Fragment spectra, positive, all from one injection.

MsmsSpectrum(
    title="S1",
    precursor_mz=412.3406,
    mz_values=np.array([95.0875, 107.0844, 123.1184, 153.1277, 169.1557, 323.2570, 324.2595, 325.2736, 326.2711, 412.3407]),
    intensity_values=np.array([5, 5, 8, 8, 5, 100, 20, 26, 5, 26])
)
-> Ranked ion formulas (unconfirmed): C24H46NO4+ (score 0.69, explains 74%). If right, neutral C24H45NO4, [M+H]+. If C24H46NO4+: assigned ions: 326.2711 C19H36NO3+, 325.2736 C20H37O3+, 323.2570 C20H35O3+, 153.1277 C10H17O+, 123.1184 C9H15+, 107.0844 C8H11+. Elutes at 7.2 min.

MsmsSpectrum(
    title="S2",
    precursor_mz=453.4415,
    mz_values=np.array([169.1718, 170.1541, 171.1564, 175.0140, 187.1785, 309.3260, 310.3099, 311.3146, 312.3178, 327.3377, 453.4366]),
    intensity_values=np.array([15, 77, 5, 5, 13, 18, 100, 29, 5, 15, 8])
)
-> [M+H]+ of C28H56N2O2; a weak lead is N-[2-(octanoylamino)ethyl]octadecanamide, CCCCCCCCCCCCCCCCCC(=O)NCCNC(=O)CCCCCCC or something close to it. Class: Fatty Acyls. Estimated probability 0.55. Elutes at 11.6 min.
Assigned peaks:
  169.1718 = C10H21N2+
  170.1541 = C10H20NO+
  187.1785 = C10H23N2O+
  309.3260 = C20H41N2+
  310.3099 = C20H40NO+
  327.3377 = C20H43N2O+
  453.4366 = precursor
Ranked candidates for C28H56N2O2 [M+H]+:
  N-[2-(octanoylamino)ethyl]octadecanamide, CCCCCCCCCCCCCCCCCC(=O)NCCNC(=O)CCCCCCC 0.55
  not listed 0.45

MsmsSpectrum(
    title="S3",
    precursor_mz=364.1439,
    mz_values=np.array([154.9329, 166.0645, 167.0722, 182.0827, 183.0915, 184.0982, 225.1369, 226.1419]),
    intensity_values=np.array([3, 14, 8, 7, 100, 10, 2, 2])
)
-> No confident match or formula. Elutes at 7.1 min.

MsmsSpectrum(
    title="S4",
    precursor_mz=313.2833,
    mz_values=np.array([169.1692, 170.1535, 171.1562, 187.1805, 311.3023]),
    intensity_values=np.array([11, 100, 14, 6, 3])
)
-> Ion C18H37N2O2+, likely [M+H]+ of C18H36N2O2; structure open. Estimated probability 0.84. Elutes at 7.4 min.
Assigned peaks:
  169.1692 = C10H21N2+
  170.1535 = C10H20NO+
  187.1805 = C10H23N2O+
Ranked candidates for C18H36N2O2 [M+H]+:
  N-[3-(7-oxooctylamino)propyl]heptanamide, CCCCCCC(=O)NCCCNCCCCCCC(C)=O 0.06
  N-[2-(octanoylamino)ethyl]octanamide, CCCCCCCC(=O)NCCNC(=O)CCCCCCC 0.04
  not listed 0.90

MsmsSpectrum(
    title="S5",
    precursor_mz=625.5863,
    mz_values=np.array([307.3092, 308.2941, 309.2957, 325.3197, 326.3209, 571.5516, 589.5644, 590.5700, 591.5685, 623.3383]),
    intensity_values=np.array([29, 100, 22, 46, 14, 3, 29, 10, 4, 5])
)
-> [M+H]+ of C38H76N2O4; a weak lead is CCCCCCC(O)CCCCCCCCCCC(=O)NCCNC(=O)CCCCCCCCCCC(O)CCCCCC or something close to it. Class: Fatty Acyls. Estimated probability 0.53. Elutes at 10.7 min.
Assigned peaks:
  307.3092 = C20H39N2+
  308.2941 = C20H38NO+
  325.3197 = C20H41N2O+
  589.5644 = C38H73N2O2+ (loss of 2 H2O)
Ranked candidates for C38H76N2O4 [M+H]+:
  CCCCCCC(O)CCCCCCCCCCC(=O)NCCNC(=O)CCCCCCCCCCC(O)CCCCCC 0.53
  not listed 0.47

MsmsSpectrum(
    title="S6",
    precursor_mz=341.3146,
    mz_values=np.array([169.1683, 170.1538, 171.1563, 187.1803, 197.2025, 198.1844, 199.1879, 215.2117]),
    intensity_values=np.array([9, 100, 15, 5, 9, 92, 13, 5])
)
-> Ranked ion formulas (unconfirmed): C20H41N2O2+ (score 0.57, explains 80%). If right, neutral C20H40N2O2, [M+H]+. If C20H41N2O2+: main product ions: 215.2117 C12H27N2O+, 198.1844 C12H24NO+, 197.2025 C12H25N2+, 187.1803 C10H23N2O+, 170.1538 C10H20NO+, 169.1683 C10H21N2+. Elutes at 8.3 min.

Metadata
Species named by the depositors: Homo sapiens
Instrument: maXis
Preparation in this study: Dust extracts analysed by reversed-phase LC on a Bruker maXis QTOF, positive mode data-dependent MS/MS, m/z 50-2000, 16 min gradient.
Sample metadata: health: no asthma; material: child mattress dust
Study: Mattress Dust
MassIVE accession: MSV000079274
